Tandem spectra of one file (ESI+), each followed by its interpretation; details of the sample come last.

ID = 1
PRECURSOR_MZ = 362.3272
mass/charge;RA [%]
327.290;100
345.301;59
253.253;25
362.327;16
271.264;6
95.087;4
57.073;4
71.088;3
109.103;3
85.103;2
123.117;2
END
Probably MG 17:0, C20H40O4, as [M+NH4]+. (p = 0.83). RT 186 s.
Assigned peaks: 362.327: C20H44NO4+ precursor; 345.301: C20H41O4+; 327.290: C20H39O3+; 271.264: C17H35O2+; 253.253: C17H33O+

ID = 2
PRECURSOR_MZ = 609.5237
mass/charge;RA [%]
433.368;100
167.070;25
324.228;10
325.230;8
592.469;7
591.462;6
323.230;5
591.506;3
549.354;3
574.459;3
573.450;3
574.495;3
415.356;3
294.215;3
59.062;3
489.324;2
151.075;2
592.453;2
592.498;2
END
Ranked ion formulas (unconfirmed): C36H69N2O5+ (score 0.17, explains 51%). RT 187 s.

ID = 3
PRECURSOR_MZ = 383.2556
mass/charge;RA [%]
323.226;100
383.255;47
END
Composition C20H40KO4+; not identified further. This ion alone may not settle the call. Some main peaks are unassigned, so the spectrum may be mixed. RT 188 s.

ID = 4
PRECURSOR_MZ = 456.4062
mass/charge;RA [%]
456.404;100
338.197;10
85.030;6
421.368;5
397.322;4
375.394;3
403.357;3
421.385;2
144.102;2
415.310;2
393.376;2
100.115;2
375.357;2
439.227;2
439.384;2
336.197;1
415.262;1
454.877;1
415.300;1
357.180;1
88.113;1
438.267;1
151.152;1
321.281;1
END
Composition C27H54NO4+; not identified further. This scan alone may not settle the call. RT 189 s.

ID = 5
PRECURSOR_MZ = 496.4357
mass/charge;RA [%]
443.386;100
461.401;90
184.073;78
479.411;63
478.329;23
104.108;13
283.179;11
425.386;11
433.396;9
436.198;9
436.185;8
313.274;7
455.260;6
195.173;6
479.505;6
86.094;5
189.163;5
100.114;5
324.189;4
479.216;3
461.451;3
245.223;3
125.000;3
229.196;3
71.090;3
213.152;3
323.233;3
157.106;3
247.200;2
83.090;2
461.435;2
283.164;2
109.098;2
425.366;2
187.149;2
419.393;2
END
Mass differences fit NH3 to 479.411, H2O + NH3 to 461.401. Low-mass fragments fit 104.108 C5H14NO+. RT 189 s.

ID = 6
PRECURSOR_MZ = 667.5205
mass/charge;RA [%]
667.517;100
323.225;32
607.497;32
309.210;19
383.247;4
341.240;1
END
Ranked ion formulas (unconfirmed): C36H77O6P2+ (score 0.09, explains 96%). RT 190 s.

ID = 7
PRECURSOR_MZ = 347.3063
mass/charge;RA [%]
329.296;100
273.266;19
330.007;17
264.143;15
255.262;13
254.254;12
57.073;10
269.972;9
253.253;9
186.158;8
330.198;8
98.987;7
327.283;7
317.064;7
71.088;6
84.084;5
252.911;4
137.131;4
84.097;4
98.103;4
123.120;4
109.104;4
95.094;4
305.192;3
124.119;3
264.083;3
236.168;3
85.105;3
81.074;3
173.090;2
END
Best ion formula, uncertain: C20H44O2P+. This scan alone may not settle the call. (p = 0.69). RT 191 s.
Candidates for C20H43O2P [M+H]+, with the chance of each: didecylphosphinic acid, CCCCCCCCCCP(=O)(O)CCCCCCCCCC, p=0.24; none of these, p=0.76

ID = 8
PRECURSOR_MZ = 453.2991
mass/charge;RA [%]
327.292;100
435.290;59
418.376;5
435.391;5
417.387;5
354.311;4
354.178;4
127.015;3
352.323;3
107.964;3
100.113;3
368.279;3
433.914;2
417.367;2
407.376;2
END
Ion C22H46O7P+, likely [M+H]+ of C22H45O7P; structure open. (p = 0.81). RT 191 s.
Candidates for C22H45O7P [M+H]+, with the chance of each: CCCCCCCCCCCCCCCCC(=O)OCC(O)COP(=O)(OC)OC (in silico), p=0.15; none of these, p=0.85
Assigned peaks: 435.290: C22H44O6P+; 327.292: C20H39O3+

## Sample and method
Sample origin: Homo sapiens
Sample metadata: treatment: peak exercise; method: reversed-phase LC-MS, positive mode, QTOF; material: plasma; clinical group: healthy control
Study: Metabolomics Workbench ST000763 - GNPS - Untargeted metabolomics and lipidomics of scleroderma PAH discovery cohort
